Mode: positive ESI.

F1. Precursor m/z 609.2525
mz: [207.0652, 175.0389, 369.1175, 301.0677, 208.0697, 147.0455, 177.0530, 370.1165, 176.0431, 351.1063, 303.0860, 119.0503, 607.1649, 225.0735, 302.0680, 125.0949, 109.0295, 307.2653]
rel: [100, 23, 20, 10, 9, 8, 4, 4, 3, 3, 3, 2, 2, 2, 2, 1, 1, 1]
label: ["C11H11O4+", "C10H7O3+", "C17H21O9+", null, null, null, null, null, null, null, null, null, null, null, null, null, null, null]
Annotation?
Ion formula probably C30H41O13+. This spectrum alone may not be enough to confirm it. RT = 3.3 min

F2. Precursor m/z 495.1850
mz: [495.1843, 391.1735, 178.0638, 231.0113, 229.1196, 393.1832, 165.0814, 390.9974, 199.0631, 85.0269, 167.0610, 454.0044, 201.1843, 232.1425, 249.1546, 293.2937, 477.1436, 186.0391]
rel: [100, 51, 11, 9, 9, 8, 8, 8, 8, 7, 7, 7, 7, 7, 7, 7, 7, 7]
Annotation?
Ion formula probably C22H32NaO11+. This ion alone may not settle the call. RT = 3.6 min

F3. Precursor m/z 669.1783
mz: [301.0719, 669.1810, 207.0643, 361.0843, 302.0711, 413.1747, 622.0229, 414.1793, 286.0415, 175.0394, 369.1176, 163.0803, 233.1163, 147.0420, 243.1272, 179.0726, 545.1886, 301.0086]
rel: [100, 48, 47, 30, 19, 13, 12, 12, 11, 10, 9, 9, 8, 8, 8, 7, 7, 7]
label: ["C16H13O6+", "precursor", null, null, null, "C27H25O4+", null, null, null, "C10H7O3+", "C17H21O9+", null, null, null, null, null, null, null]
Which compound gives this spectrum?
Likely formula C33H32O15 ([M+H]+, ion C33H33O15+). Likely class: Flavonoids. A better scan would help confirm this. RT = 3.7 min.
Chance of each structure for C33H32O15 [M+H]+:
COc1cc(-c2cc(=O)c3c(O)cc(OC4OC(COC(=O)C=Cc5cc(OC)c(O)c(OC)c5)C(O)C(O)C4O)cc3o2)ccc1O (in silico), p=0.14
COc1cc(C=CC(=O)OCC2OC(Oc3cc4oc(-c5ccc(O)cc5)cc(=O)c4c(O)c3OC)C(O)C(O)C2O)cc(OC)c1O, p=0.07
other, p=0.79

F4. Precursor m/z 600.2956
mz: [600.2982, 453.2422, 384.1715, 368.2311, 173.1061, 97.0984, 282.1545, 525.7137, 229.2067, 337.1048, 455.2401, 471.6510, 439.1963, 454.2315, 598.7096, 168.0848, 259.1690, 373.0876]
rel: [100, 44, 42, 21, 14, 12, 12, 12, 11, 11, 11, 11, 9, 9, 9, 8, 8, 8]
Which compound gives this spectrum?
No confident match or formula. RT = 4.7 min

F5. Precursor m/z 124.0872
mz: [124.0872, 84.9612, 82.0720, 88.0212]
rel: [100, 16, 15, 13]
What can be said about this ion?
Likely formula C6H9N3 ([M+H]+, ion C6H10N3+). RT = 5.6 min

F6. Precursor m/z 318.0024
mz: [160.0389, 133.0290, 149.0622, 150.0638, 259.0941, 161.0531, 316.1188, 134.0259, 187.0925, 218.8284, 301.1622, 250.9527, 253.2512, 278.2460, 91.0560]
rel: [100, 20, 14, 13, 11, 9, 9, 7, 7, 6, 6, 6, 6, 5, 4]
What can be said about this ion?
Composition C11H13NO4PS2+; not identified further. RT = 5.6 min

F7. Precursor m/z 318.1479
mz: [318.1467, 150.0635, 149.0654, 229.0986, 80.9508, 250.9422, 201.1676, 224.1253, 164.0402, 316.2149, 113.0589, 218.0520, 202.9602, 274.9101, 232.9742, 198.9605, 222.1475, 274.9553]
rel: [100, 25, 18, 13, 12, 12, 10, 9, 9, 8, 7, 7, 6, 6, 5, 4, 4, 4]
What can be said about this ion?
Ion formula probably C19H21NNaO2+. This ion alone may not settle the call. RT = 5.7 min

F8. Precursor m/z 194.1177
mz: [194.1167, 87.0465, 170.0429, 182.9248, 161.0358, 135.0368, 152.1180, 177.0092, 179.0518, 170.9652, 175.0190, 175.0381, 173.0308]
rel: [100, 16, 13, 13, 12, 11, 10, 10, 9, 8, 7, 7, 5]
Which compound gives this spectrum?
Ion formula probably C11H16NO2+. RT = 6.7 min

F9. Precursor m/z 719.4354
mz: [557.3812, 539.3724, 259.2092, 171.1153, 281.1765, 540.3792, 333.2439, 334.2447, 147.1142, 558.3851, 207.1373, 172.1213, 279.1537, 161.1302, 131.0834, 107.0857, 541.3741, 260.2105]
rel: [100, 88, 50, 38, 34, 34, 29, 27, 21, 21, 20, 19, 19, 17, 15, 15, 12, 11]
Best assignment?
Precursor loses C6H10O5 to 557.3812, C6H12O6 to 539.3724. Small ions: 107.0857 C8H11+. RT = 7.7 min

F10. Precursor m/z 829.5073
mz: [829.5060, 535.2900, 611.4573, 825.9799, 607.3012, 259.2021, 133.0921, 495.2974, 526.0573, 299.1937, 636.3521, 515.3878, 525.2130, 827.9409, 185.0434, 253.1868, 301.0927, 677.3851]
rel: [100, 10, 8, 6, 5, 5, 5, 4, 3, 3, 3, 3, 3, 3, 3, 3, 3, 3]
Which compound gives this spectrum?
No annotation. RT = 8.8 min

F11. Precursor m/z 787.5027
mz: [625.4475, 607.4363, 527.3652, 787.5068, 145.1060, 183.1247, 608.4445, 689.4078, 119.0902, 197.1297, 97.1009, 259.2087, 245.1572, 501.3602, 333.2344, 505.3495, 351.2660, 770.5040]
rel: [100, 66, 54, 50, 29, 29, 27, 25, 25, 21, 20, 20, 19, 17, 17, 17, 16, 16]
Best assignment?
Small ions: 97.1009 C7H13+. RT = 8.9 min

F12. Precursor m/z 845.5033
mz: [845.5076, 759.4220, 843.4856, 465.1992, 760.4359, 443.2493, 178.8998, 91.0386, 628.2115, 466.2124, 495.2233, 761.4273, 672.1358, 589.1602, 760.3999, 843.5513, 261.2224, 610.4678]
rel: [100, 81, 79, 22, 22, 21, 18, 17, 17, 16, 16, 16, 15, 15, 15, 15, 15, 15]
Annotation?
Small ions: 91.0386 C3H7O3+. RT = 8.9 min

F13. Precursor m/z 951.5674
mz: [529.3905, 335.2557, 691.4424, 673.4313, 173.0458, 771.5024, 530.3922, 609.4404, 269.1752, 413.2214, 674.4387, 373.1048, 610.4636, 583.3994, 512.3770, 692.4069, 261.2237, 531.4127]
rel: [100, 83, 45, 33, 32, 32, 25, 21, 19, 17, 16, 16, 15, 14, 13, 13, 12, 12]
label: ["C28H60NaO3P2+", "C19H36NaO3+", null, null, null, null, null, null, "C15H25O4+", null, null, null, null, "C29H60O9P+", null, null, null, null]
Best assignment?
Tentatively the lipid LPA 20:1 (C23H45O7P, [2M+Na]+). This ion alone may not settle the call. RT = 8.9 min

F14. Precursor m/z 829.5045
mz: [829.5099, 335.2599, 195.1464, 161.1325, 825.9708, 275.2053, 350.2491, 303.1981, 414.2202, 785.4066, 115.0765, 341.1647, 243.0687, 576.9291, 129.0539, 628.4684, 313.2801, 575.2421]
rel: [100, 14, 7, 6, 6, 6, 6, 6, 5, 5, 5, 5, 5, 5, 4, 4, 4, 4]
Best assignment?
Small ions: 161.1325 C12H17+. RT = 9.7 min

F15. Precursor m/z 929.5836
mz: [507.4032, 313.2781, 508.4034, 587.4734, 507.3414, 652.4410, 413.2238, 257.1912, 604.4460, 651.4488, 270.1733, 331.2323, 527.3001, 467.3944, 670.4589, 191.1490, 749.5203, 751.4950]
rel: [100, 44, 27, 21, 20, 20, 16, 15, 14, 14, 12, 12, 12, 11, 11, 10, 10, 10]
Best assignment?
Precursor loses C6H12O6 to 749.5203. RT = 9.8 min

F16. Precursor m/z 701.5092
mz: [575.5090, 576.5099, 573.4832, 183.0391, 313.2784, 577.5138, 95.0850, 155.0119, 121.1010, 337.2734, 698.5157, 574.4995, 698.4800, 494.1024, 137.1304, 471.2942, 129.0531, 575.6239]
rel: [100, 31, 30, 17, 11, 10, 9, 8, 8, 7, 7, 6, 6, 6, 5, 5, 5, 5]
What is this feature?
Small ions: 121.1010 C9H13+, 95.0850 C7H11+. RT = 11.0 min

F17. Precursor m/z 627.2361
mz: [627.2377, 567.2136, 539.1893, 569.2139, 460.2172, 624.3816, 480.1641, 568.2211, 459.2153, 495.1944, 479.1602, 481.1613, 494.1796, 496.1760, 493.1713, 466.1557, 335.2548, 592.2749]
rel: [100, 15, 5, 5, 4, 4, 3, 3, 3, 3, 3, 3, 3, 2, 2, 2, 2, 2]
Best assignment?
Precursor loses C2H4O2 to 567.2136, C5H8O4 to 495.1944. RT = 11.0 min

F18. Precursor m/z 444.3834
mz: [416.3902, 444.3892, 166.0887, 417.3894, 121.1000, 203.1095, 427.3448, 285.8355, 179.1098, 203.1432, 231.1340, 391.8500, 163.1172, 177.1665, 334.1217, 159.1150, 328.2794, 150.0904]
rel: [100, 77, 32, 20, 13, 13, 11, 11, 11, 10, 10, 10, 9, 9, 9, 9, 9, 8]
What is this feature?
Precursor loses CO to 416.3902. RT = 11.5 min

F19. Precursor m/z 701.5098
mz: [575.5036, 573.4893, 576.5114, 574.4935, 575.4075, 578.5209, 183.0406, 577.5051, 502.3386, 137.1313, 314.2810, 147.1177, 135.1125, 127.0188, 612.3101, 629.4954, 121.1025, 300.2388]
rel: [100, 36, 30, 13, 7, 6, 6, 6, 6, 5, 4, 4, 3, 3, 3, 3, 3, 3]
label: ["C37H67O4+", "C37H65O4+", "C37H68O4+•", null, "C31H60O7P+", null, null, null, null, null, null, null, null, null, null, null, null, null]
Annotation?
Likely formula C39H73O8P ([M+H]+, ion C39H74O8P+). RT = 11.5 min.
Chance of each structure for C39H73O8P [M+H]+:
1-palmitoyl-2-linoleoyl-glycero-3-phosphoethanol, CCCCCC=CCC=CCCCCCCCC(=O)OC(COC(=O)CCCCCCCCCCCCCCC)COP(=O)(O)OCC, p=0.30
CCCCCC=CCC=CCCCCCCCC(=O)OCC(COP(=O)(O)OCC)OC(=O)CCCCCCCCCCCCCCC, p=0.09
other, p=0.61

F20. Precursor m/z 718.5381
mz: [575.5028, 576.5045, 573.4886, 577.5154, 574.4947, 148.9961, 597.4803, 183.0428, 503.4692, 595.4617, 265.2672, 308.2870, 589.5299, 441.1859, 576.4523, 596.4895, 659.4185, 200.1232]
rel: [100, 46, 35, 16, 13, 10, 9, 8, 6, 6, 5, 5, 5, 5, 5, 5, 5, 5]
label: ["C37H67O4+", null, "C37H65O4+", null, null, null, null, "C5H12O5P+", "C30H63O5+", null, null, null, null, null, null, null, null, null]
Annotation?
Composition C39H77NO8P+; not identified further. RT = 12.0 min.
Chance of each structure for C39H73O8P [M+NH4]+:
1-palmitoyl-2-linoleoyl-glycero-3-phosphoethanol, CCCCCC=CCC=CCCCCCCCC(=O)OC(COC(=O)CCCCCCCCCCCCCCC)COP(=O)(O)OCC, p=0.21
other, p=0.79

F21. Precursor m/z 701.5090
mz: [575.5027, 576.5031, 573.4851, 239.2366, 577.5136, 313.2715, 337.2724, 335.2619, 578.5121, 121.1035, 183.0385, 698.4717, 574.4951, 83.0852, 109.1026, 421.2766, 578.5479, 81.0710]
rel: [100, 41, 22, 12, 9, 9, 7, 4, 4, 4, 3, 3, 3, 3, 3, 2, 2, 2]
label: ["C37H67O4+", null, null, "C16H31O+", null, null, null, null, null, null, null, null, null, null, null, null, null, null]
Which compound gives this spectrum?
[M+H]+ of C39H73O8P; a weak lead is 1-palmitoyl-2-linoleoyl-glycero-3-phosphoethanol, CCCCCC=CCC=CCCCCCCCC(=O)OC(COC(=O)CCCCCCCCCCCCCCC)COP(=O)(O)OCC or something close to it. A better scan would help confirm this. RT = 12.3 min.
Chance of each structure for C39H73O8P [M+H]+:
1-palmitoyl-2-linoleoyl-glycero-3-phosphoethanol, CCCCCC=CCC=CCCCCCCCC(=O)OC(COC(=O)CCCCCCCCCCCCCCC)COP(=O)(O)OCC, p=0.55
CCCCCC=CCC=CCCCCCCCC(=O)OCC(COP(=O)(O)OCC)OC(=O)CCCCCCCCCCCCCCC, p=0.06
other, p=0.39

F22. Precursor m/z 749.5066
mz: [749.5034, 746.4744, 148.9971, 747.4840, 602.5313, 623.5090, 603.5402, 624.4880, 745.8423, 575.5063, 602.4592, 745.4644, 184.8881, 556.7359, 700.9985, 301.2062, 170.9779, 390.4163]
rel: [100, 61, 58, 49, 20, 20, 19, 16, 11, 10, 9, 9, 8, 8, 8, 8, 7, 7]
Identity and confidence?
Not annotated. RT = 12.7 min

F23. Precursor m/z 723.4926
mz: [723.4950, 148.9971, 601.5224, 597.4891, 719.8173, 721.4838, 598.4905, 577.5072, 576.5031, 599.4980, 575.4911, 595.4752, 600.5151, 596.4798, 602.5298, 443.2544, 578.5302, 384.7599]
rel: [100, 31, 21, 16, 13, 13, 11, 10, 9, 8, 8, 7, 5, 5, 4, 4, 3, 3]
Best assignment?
Ion formula probably C39H73NaO8P+. A better scan would help confirm this. RT = 12.9 min

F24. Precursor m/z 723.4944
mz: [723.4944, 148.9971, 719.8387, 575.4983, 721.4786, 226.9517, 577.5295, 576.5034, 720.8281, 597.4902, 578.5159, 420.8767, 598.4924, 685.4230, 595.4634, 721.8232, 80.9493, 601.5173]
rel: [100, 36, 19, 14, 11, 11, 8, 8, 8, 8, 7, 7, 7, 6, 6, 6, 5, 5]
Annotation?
[M+Na]+ of C39H73O8P; a weak lead is 1-palmitoyl-2-linoleoyl-glycero-3-phosphoethanol, CCCCCC=CCC=CCCCCCCCC(=O)OC(COC(=O)CCCCCCCCCCCCCCC)COP(=O)(O)OCC or something close to it. RT = 14.1 min

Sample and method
Organism: Citrus sinensis
Acquired on: maXis 4G
Preparation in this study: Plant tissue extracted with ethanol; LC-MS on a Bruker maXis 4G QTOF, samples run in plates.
Sample metadata: material: Leaf; genotype: rootstock: Swingle; strain: Valencia; health: Unclassified; hlb disease rating: 2.5
Project: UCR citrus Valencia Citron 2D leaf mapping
